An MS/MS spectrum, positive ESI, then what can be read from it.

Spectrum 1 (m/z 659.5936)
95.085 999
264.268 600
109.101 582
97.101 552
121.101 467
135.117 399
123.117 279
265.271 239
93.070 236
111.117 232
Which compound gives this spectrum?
Ion formula probably C43H79O4+. Retention time: 3742 s.
Fragment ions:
93.070: C7H9+
95.085: C7H11+
97.101: C7H13+
109.101: C8H13+
111.117: C8H15+
121.101: C9H13+
123.117: C9H15+
135.117: C10H15+

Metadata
Sample origin: Homo sapiens
Instrument: LTQ Orbitrap Velos
Study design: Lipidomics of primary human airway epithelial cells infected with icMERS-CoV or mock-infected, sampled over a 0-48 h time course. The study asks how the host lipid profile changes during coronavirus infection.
Material: primary human airway epithelial cells
Treatment: icMERS-CoV infection
Method: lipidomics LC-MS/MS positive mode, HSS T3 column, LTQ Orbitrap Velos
Time: 12 h
Project: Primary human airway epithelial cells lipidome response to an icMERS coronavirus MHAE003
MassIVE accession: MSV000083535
